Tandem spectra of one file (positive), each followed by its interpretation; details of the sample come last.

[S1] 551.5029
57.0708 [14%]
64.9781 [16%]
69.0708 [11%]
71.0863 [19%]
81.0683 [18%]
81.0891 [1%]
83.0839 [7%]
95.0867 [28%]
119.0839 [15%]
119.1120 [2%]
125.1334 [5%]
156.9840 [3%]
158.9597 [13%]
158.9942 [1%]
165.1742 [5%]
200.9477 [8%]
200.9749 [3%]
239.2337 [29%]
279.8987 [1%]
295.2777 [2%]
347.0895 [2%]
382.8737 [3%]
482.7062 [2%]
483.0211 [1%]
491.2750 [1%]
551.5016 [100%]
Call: Low-mass fragments fit 125.1334 C9H17+, 71.0863 C5H11+, 69.0708 C5H9+, 57.0708 C4H9+. No formula scored well. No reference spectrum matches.

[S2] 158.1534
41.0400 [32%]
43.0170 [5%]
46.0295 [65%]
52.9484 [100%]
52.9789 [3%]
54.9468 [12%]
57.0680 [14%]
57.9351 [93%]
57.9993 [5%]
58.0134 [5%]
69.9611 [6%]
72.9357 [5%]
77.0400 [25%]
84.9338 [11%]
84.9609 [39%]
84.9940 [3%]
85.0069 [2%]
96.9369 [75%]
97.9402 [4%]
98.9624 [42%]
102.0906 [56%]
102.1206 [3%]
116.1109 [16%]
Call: Ion formula probably C9H20NO+. The call may need more than this one scan. Some main peaks are unassigned, so the spectrum may be mixed.

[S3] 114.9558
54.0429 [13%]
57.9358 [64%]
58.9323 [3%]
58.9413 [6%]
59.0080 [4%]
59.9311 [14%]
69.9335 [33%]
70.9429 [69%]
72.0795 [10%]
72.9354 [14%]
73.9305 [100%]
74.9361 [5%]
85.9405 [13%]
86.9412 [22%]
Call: Likely inorganic or metal-containing ion. (p = 0.80).

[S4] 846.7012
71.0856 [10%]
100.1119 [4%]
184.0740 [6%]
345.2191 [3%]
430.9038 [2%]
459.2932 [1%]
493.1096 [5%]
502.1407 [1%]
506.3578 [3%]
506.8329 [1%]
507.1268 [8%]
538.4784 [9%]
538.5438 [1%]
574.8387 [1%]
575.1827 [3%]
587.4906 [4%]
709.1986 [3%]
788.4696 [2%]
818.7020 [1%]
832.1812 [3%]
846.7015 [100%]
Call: Losses from the precursor: CO to 818.7020. Low-mass fragments fit 100.1119 C6H14N+, 71.0856 C5H11+. No formula scored well. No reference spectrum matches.

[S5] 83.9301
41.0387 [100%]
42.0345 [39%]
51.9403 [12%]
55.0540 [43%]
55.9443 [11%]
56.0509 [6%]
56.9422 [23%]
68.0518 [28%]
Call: No formula scored well. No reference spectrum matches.

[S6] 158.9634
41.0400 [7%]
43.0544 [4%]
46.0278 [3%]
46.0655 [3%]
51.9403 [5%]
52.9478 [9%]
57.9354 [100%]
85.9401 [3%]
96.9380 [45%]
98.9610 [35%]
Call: Likely inorganic or metal-containing ion. (p = 0.80).

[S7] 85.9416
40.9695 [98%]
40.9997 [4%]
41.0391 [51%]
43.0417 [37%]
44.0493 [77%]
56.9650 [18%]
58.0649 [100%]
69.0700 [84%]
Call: No formula scored well. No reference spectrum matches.

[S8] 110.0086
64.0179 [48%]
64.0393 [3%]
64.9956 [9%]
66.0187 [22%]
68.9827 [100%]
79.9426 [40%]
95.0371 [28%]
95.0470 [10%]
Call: Losses from the precursor: CO2 to 66.0187. No formula scored well. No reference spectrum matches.

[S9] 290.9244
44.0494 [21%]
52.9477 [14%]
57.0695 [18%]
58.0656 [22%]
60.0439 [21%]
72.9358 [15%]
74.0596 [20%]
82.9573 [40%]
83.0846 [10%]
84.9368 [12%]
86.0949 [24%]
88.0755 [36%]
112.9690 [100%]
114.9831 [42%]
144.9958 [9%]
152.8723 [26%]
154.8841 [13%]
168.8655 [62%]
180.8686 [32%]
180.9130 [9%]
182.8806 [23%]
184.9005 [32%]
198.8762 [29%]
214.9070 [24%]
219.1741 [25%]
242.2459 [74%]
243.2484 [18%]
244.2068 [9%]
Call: Low-mass fragments fit 88.0755 C4H10NO+, 83.0846 C6H11+, 74.0596 C3H8NO+, 60.0439 C2H6NO+, 58.0656 C3H8N+, 57.0695 C4H9+, 44.0494 C2H6N+. No formula scored well. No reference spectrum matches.

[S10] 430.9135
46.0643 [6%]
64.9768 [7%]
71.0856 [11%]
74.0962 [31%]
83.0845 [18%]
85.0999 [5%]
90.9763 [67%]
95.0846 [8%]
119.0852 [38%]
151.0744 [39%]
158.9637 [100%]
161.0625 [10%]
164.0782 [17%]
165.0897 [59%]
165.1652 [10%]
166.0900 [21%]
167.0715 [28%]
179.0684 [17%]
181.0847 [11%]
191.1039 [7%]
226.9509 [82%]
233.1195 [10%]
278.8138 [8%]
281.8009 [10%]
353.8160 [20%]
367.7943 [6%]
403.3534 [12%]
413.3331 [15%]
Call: Low-mass fragments fit 119.0852 C9H11+, 85.0999 C6H13+, 83.0845 C6H11+, 74.0962 C4H12N+, 71.0856 C5H11+, 46.0643 C2H8N+. No formula scored well. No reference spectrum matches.

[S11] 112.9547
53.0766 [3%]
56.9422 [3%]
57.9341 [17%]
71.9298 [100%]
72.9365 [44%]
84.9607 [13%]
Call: Likely inorganic or metal-containing ion. (p = 0.80).

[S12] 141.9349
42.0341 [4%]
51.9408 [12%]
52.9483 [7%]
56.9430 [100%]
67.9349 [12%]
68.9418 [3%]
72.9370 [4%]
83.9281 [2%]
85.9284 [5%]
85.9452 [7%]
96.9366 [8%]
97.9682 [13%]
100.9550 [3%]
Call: Likely inorganic or metal-containing ion. (p = 0.80).

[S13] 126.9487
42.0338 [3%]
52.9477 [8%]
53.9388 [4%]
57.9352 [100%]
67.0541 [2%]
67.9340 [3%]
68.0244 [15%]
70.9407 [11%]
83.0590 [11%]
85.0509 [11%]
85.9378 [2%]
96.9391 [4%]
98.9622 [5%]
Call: Likely inorganic or metal-containing ion. (p = 0.80).

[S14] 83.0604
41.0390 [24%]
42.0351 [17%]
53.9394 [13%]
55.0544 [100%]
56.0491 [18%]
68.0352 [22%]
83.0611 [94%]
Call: Ion C4H7N2+, likely [M+H]+ of C4H6N2; structure open.

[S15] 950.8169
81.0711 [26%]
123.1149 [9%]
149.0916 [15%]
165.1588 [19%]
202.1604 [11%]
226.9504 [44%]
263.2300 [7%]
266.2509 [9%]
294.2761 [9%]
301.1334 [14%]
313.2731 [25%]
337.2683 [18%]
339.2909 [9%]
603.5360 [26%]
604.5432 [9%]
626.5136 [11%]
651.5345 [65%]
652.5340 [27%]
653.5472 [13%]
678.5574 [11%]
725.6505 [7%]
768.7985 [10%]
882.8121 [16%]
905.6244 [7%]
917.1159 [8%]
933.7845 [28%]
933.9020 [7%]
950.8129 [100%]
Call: Composition C61H108NO6+; not identified further. This scan alone may not settle the call.

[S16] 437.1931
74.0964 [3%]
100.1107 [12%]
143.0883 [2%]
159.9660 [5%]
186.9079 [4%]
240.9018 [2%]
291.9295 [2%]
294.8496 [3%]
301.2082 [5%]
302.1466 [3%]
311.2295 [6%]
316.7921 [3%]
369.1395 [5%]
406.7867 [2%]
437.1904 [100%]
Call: Low-mass fragments fit 100.1107 C6H14N+, 74.0964 C4H12N+. No formula scored well. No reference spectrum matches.

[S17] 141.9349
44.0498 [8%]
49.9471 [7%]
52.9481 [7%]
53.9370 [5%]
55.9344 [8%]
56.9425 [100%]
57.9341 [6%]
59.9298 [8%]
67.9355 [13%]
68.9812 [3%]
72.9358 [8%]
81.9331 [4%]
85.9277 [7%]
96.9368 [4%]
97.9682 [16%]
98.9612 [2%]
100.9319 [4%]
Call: Likely inorganic or metal-containing ion. (p = 0.80).

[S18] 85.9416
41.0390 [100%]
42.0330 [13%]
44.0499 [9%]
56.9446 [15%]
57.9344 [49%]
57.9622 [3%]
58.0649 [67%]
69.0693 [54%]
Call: No formula scored well. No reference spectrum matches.

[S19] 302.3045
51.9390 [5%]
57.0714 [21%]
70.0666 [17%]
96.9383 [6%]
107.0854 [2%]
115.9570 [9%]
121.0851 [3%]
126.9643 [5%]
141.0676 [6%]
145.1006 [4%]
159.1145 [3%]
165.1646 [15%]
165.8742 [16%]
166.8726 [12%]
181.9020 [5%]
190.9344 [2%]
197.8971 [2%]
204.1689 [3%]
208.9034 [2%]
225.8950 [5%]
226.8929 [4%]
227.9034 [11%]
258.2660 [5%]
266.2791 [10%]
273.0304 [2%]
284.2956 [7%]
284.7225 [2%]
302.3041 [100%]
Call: Ion formula probably C18H40NO2+.

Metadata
Organism or sample type: Homo sapiens
Instrument: 6545 Q-TOF LC/MS
Study design: The study tests how chromatographic conditions affect compound identification in untargeted metabolomics of human samples. HILIC and reversed-phase LC were compared while varying injection volume, sample dilution, gradient length and iterative acquisition.
Study: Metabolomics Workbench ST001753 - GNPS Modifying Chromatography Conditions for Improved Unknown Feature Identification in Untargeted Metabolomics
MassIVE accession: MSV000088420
